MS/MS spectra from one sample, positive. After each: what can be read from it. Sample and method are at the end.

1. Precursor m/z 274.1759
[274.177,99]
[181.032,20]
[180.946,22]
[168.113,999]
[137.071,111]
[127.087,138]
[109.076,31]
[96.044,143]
Candidate ion formulas, none certain: C12H24N3O4+, score 0.81. If right, neutral C12H23N3O4, [M+H]+. If C12H24N3O4+: fragment formulas: 168.113 C8H14N3O+, 137.071 C7H9N2O+, 127.087 C6H11N2O+, 96.044 C5H6NO+. tR 23 s.

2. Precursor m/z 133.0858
[133.085,65] [C6H13O3+ (precursor)]
[121.840,46]
[105.070,145]
[89.060,999] [C4H9O2+ (C2H4O lost)]
[72.937,47]
Likely formula C6H12O3 ([M+H]+, ion C6H13O3+). Confidence 0.89. tR 142 s.
Ranked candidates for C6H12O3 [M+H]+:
- Paraldehyde, CC1OC(C)OC(C)O1 41%
- something else 59%

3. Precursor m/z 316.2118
[316.211,910] [C16H30NO5+ (precursor)]
[289.357,57]
[216.123,999] [C10H18NO4+ (C6H12O lost)]
[176.092,236] [C7H14NO4+ (C9H16O lost)]
[166.986,48]
[159.065,267] [C7H11O4+ (C9H19NO lost)]
[148.927,52]
[115.039,93] [C5H7O3+]
[83.974,48]
[61.943,48]
Tentatively COC(=O)CCC(=O)OCCN1C(C)(C)CC(O)CC1(C)C (C16H29NO5, [M+H]+). Confidence 0.63. tR 81 s.
Ranked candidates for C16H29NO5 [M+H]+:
- COC(=O)CCC(=O)OCCN1C(C)(C)CC(O)CC1(C)C 63%
- C=C(CC(=O)OC)OOCCN1C(C)(C)CC(O)CC1(C)C 6%
- COC(=O)CCC(=O)OCCN1C(C)(C)CCC(O)C1(C)C 3%
- something else 28%

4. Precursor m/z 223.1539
[199.997,51]
[176.981,53]
[133.086,222] [C6H13O3+ (C4H10O2 lost)]
[117.091,766] [C6H13O2+ from *CCOCCOCC]
[107.070,51] [C4H11O3+ from *OCCOCCO]
[89.060,999] [C4H9O2+ (C6H14O3 lost)]
[76.044,27]
[73.065,811] [C4H9O+ from *CCOCC]
Likely 3,6,9,12-Tetraoxatetradecan-1-ol, CCOCCOCCOCCOCCO (C10H22O5, [M+H]+). Class: Organooxygen compounds. Confidence 0.80. tR 135 s.
Ranked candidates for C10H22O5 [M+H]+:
- 3,6,9,12-Tetraoxatetradecan-1-ol, CCOCCOCCOCCOCCO 80%
- something else 20%

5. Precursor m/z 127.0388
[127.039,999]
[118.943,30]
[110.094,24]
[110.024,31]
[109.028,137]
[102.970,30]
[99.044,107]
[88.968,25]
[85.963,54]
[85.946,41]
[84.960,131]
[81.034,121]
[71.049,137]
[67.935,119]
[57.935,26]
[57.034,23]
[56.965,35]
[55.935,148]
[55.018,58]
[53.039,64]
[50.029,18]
The ion is C6H7O3+. This scan alone may not settle the call. tR 25 s.

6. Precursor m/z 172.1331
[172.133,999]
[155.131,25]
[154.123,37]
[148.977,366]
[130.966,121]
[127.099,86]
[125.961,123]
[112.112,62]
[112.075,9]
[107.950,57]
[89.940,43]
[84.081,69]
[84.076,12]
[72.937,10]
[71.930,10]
The ion is C9H18NO2+. tR 33 s.

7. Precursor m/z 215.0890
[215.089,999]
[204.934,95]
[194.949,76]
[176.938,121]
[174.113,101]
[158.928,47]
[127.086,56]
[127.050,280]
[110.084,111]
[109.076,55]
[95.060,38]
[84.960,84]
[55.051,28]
Reads as inorganic or metal-containing ion. This scan alone may not settle the call. Confidence 0.78. tR 29 s.

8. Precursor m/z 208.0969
[208.097,999] [C11H14NO3+ (precursor)]
[184.970,68]
[177.054,784] [C10H9O3+ (CH5N lost)]
[158.167,70]
[151.075,160] [C9H11O2+ (C2H3NO lost)]
[149.060,939] [C9H9O2+ (C2H5NO lost)]
[143.997,179]
[131.049,131] [C9H7O+ (C2H7NO2 lost)]
[125.986,89]
[123.044,142] [C7H7O2+ (C4H7NO lost)]
[120.980,72]
[110.965,63]
[107.049,86] [C7H7O+ (C4H7NO2 lost)]
[102.970,160]
[98.060,110] [C5H8NO+ (C6H6O2 lost)]
[84.960,619]
[58.029,154] [C2H4NO+ (C9H10O2 lost)]
Best ion formula, uncertain: C11H14NO3+. Confidence 0.81. tR 122 s.

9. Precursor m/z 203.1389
[203.139,999] [C9H19N2O3+ (precursor)]
[174.050,49]
[171.063,622]
[162.112,85] [C7H16NO3+ (C2H3N lost)]
[132.102,114] [C6H14NO2+ (C3H5NO lost)]
[122.956,40]
[115.086,54] [C5H11N2O+ (C4H8O2 lost)]
[114.079,657]
[100.076,76] [C5H10NO+ (C4H9NO2 lost)]
[100.025,50]
[84.949,40]
[71.037,79]
[70.066,44] [C4H8N+ (C5H11NO3 lost)]
Best ion formula, uncertain: C9H19N2O3+. Confidence 0.61. tR 27 s.

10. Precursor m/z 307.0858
[307.086,999] [C13H15N4O3S+ (precursor)]
[284.122,49]
[241.108,151] [C13H13N4O+ (H2O2S lost)]
[204.044,364] [C6H10N3O3S+ (C7H5N lost)]
[184.006,284] [C7H6NO3S+ from *S(=O)(=O)c1ccc(NC=O)cc1]
[148.050,141] [C7H6N3O+ (C6H9NO2S lost)]
[136.039,69] [C7H6NO2+ (C6H9N3OS lost)]
[124.087,334] [C6H10N3+ from *Nc1nc(C)cc(C)n1]
[123.079,110] [C6H9N3+•]
[120.045,58] [C7H6NO+ from *c1ccc(NC=O)cc1]
[82.061,37]
Likely Cc1cc(C)nc(NS(=O)(=O)c2ccc(NC=O)cc2)n1 (C13H14N4O3S, [M+H]+). Class: Benzene and substituted derivatives. Confidence 0.72. tR 145 s.
Ranked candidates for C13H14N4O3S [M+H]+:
- Cc1cc(C)nc(NS(=O)(=O)c2ccc(NC=O)cc2)n1 72%
- something else 28%

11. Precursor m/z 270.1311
[270.131,225] [C11H21NNaO5+ (precursor)]
[199.134,13]
[173.078,999] [C6H14NaO4+ (C5H7NO lost)]
[57.070,16]
Best ion formula, uncertain: C11H21NNaO5+. Class: Carboxylic acids and derivatives. Confidence 0.90. tR 65 s.

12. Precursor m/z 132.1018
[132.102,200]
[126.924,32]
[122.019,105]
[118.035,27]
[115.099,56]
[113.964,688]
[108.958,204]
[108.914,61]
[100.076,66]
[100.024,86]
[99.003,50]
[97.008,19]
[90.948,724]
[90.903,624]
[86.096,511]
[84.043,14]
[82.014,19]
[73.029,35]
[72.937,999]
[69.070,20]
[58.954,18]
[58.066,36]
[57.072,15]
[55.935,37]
The ion is C6H14NO2+. Some main peaks are unassigned, so the spectrum may be mixed. tR 23 s.

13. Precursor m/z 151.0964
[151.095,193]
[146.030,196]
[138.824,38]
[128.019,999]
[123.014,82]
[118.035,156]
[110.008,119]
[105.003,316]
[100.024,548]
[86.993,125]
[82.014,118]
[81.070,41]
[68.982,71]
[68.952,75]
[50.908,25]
The ion is C6H15O4+. Some main peaks are unassigned, so the spectrum may be mixed. tR 24 s.

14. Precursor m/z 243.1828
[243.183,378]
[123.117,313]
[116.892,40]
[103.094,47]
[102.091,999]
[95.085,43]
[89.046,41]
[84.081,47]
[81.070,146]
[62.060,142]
By mass alone: 123.117 C9H15+, 102.091 C5H12NO+, 81.070 C6H9+, 62.060 C2H8NO+. tR 137 s.

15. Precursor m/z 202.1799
[202.180,999] [C11H24NO2+ (precursor)]
[146.117,25] [C7H16NO2+ (C4H8 lost)]
[123.117,40] [C9H15+ (C2H9NO2 lost)]
[102.091,510] [C5H12NO+ (C6H12O lost)]
[96.064,74]
[96.058,15]
[95.060,69]
[85.065,28] [C5H9O+ (C6H15NO lost)]
[84.081,14]
[62.060,203] [C2H8NO+ (C9H16O lost)]
[57.070,12]
Likely 4-Hydroxy-1-(2-hydroxyethyl)-2,2,6,6-tetramethylpiperidine, CC1(C)CC(O)CC(C)(C)N1CCO (C11H23NO2, [M+H]+). Class: Piperidines. Confidence 0.77. tR 21 s.
Ranked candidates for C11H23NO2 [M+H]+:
- 4-Hydroxy-1-(2-hydroxyethyl)-2,2,6,6-tetramethylpiperidine, CC1(C)CC(O)CC(C)(C)N1CCO 77%
- 1-(2-hydroxyethyl)-2,2,5,6-tetramethylpiperidin-4-ol, CC1C(O)CC(C)(C)N(CCO)C1C 4%
- 1-(2-hydroxyethyl)-2,2,5,5-tetramethylpiperidin-4-ol, CC1(C)CN(CCO)C(C)(C)CC1O 4%
- something else 15%

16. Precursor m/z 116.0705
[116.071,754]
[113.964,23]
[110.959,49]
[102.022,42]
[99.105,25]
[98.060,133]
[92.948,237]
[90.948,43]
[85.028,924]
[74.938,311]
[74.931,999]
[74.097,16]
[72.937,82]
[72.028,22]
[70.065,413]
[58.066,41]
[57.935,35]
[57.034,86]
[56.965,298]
Likely formula C5H9NO2 ([M+H]+, ion C5H10NO2+). tR 22 s.

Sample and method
Source given for the study: environmental samples
Mass spectrometer: Q Exactive
Study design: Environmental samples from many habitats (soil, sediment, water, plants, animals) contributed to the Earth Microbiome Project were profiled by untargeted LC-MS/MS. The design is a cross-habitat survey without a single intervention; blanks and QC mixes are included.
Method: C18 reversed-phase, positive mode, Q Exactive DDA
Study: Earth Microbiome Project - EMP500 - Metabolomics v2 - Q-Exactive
